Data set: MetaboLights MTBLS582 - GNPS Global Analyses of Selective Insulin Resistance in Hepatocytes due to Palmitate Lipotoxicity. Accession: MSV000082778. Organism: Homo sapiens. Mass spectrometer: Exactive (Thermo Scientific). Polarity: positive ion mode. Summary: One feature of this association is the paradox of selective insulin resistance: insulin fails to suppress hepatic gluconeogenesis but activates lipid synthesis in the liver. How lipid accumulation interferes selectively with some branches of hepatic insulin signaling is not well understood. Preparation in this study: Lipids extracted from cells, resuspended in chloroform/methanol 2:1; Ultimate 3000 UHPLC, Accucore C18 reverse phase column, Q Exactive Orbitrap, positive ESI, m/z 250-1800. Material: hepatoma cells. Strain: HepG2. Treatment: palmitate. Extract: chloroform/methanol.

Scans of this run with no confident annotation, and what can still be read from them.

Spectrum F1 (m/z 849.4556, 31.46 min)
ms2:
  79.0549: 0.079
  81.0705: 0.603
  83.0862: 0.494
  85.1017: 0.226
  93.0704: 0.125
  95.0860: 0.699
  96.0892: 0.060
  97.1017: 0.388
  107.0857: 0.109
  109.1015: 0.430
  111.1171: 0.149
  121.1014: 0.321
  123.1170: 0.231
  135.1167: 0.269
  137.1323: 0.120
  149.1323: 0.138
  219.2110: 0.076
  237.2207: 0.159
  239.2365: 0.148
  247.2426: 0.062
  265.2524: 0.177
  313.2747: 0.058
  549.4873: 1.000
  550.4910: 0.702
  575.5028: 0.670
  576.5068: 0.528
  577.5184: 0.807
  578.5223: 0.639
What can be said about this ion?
Small ions: 123.1170 C9H15+, 121.1014 C9H13+, 111.1171 C8H15+, 109.1015 C8H13+, 107.0857 C8H11+, 97.1017 C7H13+, 95.0860 C7H11+, 93.0704 C7H9+, 85.1017 C6H13+, 83.0862 C6H11+, 81.0705 C6H9+, 79.0549 C6H7+.

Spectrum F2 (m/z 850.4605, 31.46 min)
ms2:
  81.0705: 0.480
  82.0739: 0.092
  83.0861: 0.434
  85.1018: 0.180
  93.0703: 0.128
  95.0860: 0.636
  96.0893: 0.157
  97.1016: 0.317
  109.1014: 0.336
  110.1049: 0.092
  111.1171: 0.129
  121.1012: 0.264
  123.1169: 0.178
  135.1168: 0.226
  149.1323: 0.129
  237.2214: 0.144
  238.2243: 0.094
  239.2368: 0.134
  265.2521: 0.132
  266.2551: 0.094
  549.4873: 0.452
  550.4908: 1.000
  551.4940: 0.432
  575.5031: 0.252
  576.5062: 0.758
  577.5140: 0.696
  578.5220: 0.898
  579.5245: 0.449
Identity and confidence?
Small ions: 123.1169 C9H15+, 121.1012 C9H13+, 111.1171 C8H15+, 109.1014 C8H13+, 97.1016 C7H13+, 95.0860 C7H11+, 93.0703 C7H9+, 85.1018 C6H13+, 83.0861 C6H11+, 81.0705 C6H9+.

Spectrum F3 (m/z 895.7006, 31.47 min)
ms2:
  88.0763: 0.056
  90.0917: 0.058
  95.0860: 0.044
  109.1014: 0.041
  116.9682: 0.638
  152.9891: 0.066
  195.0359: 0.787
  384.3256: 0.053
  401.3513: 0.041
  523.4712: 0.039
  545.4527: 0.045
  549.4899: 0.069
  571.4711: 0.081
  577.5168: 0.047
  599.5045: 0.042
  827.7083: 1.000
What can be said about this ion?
Small ions: 90.0917 C4H12NO+, 88.0763 C4H10NO+.

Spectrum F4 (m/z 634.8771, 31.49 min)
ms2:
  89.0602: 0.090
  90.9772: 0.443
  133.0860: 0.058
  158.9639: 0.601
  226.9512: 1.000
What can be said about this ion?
Likely inorganic or metal-containing ion. Confidence 0.80.

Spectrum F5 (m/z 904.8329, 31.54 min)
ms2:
  81.0705: 0.036
  83.0862: 0.186  # C6H11+
  95.0859: 0.039
  100.1125: 1.000
  647.5024: 0.031
  648.5012: 0.076
Best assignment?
Ion formula C57H110NO6+; adduct and structure open. This scan alone may not settle the call. Confidence 0.91.

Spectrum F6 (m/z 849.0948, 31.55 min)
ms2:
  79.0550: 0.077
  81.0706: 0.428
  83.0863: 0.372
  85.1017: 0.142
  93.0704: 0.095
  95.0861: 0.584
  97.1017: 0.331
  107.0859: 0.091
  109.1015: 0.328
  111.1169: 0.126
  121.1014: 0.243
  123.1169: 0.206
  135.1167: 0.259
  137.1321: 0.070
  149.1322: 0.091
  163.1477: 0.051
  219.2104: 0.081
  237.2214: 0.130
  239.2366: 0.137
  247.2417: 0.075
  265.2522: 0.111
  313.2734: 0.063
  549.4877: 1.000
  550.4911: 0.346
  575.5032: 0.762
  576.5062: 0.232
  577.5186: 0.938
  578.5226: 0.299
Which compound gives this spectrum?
Small ions: 123.1169 C9H15+, 121.1014 C9H13+, 111.1169 C8H15+, 109.1015 C8H13+, 107.0859 C8H11+, 97.1017 C7H13+, 95.0861 C7H11+, 93.0704 C7H9+, 85.1017 C6H13+, 83.0863 C6H11+, 81.0706 C6H9+, 79.0550 C6H7+.

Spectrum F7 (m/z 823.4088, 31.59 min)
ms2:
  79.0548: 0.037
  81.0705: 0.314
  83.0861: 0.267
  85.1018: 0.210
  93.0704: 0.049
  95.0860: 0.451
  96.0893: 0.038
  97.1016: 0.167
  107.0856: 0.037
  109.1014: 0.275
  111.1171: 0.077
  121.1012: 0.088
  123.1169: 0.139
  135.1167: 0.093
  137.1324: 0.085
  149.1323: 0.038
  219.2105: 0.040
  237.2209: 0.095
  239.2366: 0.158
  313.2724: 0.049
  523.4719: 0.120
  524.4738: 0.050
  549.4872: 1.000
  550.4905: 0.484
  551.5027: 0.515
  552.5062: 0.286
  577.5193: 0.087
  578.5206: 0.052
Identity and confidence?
Small ions: 123.1169 C9H15+, 121.1012 C9H13+, 111.1171 C8H15+, 109.1014 C8H13+, 97.1016 C7H13+, 95.0860 C7H11+, 85.1018 C6H13+, 83.0861 C6H11+, 81.0705 C6H9+.

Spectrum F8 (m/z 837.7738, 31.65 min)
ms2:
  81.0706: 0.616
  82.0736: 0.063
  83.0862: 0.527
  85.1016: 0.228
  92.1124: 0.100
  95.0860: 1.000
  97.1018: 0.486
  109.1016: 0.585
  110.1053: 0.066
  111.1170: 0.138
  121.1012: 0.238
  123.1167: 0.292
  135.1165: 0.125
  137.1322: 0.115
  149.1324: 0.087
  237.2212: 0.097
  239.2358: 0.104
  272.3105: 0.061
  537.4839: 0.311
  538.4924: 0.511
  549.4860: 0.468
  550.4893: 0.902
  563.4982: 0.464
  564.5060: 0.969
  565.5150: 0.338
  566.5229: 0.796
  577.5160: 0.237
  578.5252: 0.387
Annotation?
Best ion formula, uncertain: C52H102NO6+. What was isolated is the M+1 isotope of that ion.

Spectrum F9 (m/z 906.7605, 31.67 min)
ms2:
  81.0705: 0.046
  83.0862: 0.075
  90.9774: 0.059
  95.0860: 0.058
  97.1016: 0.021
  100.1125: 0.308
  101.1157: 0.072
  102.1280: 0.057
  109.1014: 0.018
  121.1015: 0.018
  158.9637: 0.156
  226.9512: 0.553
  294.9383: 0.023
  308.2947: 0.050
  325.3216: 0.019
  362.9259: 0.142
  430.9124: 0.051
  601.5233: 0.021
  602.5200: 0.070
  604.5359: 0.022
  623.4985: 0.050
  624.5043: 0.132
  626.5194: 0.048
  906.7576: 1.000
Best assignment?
Small ions: 102.1280 C6H16N+, 100.1125 C6H14N+, 95.0860 C7H11+, 83.0862 C6H11+, 81.0705 C6H9+.

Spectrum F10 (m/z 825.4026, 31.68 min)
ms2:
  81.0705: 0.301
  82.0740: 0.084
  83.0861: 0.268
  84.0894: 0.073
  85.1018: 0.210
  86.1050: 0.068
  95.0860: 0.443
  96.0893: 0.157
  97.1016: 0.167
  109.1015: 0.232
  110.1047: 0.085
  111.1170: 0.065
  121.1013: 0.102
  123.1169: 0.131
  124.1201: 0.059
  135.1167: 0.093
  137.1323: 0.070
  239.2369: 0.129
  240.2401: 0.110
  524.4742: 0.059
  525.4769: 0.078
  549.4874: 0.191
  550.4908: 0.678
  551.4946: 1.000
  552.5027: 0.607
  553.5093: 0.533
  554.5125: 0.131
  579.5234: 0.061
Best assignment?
Small ions: 123.1169 C9H15+, 121.1013 C9H13+, 111.1170 C8H15+, 109.1015 C8H13+, 97.1016 C7H13+, 95.0860 C7H11+, 85.1018 C6H13+, 83.0861 C6H11+, 81.0705 C6H9+.

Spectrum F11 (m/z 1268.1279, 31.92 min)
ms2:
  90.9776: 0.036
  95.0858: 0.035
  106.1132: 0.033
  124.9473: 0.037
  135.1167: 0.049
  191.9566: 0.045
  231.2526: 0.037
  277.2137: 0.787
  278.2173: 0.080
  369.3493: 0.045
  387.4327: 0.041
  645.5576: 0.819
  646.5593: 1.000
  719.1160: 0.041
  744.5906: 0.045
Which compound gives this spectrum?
Best ion formula, uncertain: C86H148NaO4+. This ion alone may not settle the call. Much of the strong signal is not assigned to this ion.

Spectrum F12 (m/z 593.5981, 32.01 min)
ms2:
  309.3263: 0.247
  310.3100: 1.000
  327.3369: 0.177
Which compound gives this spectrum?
Best ion formula, uncertain: C38H77N2O2+. The call may need more than this one scan.

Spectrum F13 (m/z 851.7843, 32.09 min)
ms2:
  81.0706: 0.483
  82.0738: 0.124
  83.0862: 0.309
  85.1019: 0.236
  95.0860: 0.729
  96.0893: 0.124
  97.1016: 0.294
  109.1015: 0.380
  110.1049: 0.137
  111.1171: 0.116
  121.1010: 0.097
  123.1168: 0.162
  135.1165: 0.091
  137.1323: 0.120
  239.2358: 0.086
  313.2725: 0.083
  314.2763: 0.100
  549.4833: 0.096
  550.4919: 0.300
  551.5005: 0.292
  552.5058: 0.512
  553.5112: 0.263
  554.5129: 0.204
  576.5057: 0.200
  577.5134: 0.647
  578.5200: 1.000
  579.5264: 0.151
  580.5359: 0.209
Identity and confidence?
Small ions: 123.1168 C9H15+, 111.1171 C8H15+, 109.1015 C8H13+, 97.1016 C7H13+, 95.0860 C7H11+, 85.1019 C6H13+, 83.0862 C6H11+, 81.0706 C6H9+.

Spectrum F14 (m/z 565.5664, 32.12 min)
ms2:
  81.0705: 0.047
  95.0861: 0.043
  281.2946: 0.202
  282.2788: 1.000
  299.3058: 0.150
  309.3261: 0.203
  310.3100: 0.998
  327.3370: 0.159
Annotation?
Ion formula C36H73N2O2+; adduct and structure open.

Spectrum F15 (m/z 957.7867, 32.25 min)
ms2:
  79.0552: 0.008  # C6H7+
  81.0705: 0.056  # C6H9+
  83.0863: 0.029  # C6H11+
  85.1017: 0.028  # C6H13+
  91.0550: 0.012  # C7H7+
  93.0706: 0.012  # C7H9+
  95.0860: 0.055  # C7H11+
  97.1017: 0.015  # C7H13+
  100.1123: 0.008
  105.0703: 0.018  # C8H9+
  109.1012: 0.017  # C8H13+
  119.0858: 0.007  # C9H11+
  121.1018: 0.009  # C9H13+
  131.0856: 0.009  # C10H11+
  164.8805: 0.008
  381.2767: 0.031  # C24H38NaO2+
  577.5169: 0.048  # C35H70NaO4+
  599.4972: 0.080
  627.5398: 0.012
  653.5508: 0.047
  673.5164: 0.014
  675.5321: 0.147
  679.5674: 0.041
  701.5461: 0.126
  771.7134: 0.009
  957.7865: 1.000  # C61H106NaO6+ (precursor)
Identity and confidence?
Ion formula C61H106NaO6+; adduct and structure open. Class: Glycerolipids. Confidence 0.93.

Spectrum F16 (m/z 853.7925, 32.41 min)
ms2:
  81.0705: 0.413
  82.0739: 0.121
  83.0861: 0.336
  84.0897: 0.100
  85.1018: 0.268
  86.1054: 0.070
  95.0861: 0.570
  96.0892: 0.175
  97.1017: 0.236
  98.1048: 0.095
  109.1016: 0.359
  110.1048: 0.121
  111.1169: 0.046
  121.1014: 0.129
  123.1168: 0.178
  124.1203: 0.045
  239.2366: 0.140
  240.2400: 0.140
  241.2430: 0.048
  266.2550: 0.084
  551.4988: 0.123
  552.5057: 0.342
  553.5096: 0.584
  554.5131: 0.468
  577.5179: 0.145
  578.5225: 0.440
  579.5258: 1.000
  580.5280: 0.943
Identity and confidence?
Small ions: 123.1168 C9H15+, 121.1014 C9H13+, 109.1016 C8H13+, 97.1017 C7H13+, 95.0861 C7H11+, 85.1018 C6H13+, 83.0861 C6H11+, 81.0705 C6H9+.

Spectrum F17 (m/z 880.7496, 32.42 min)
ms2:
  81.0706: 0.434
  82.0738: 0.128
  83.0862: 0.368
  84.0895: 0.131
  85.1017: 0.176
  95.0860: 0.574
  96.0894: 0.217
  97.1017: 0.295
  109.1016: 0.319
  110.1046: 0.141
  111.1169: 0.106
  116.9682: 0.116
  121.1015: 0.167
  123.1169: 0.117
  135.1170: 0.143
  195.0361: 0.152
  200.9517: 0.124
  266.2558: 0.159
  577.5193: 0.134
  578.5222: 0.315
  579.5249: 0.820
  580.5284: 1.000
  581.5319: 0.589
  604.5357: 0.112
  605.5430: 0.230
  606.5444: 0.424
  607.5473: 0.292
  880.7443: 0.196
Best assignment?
Small ions: 135.1170 C10H15+, 123.1169 C9H15+, 121.1015 C9H13+, 111.1169 C8H15+, 109.1016 C8H13+, 97.1017 C7H13+, 95.0860 C7H11+, 85.1017 C6H13+, 83.0862 C6H11+, 81.0706 C6H9+.

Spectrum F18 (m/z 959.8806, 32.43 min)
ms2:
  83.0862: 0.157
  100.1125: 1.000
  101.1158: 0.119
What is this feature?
Best ion formula, uncertain: C61H116NO6+. What was isolated is the M+1 isotope of that ion. Confidence 0.78.

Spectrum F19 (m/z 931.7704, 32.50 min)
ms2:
  81.0704: 0.074  # C6H9+
  82.0737: 0.014
  83.0861: 0.048  # C6H11+
  85.1016: 0.023  # C6H13+
  92.1118: 0.036
  93.0704: 0.013  # C7H9+
  95.0861: 0.090  # C7H11+
  97.1012: 0.013  # C7H13+
  109.1014: 0.019  # C8H13+
  121.1013: 0.018  # C9H13+
  149.1319: 0.015
  156.8705: 0.013
  196.1673: 0.014
  381.3846: 0.021
  383.2311: 0.017
  551.5037: 0.014
  573.4803: 0.029
  579.5317: 0.016
  606.5431: 0.016
  629.5615: 0.038
  630.5597: 0.156
  631.5646: 0.178  # C39H76NaO4+
  632.5588: 0.049
  647.4957: 0.048
  649.5053: 0.016
  653.5462: 0.056
  675.5301: 0.068
  931.7756: 1.000  # C59H104NaO6+ (precursor)
What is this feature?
C59H104NaO6+; most likely C59H104O6 as [M+Na]+. No structure assigned. Class: Glycerolipids. Confidence 0.90.
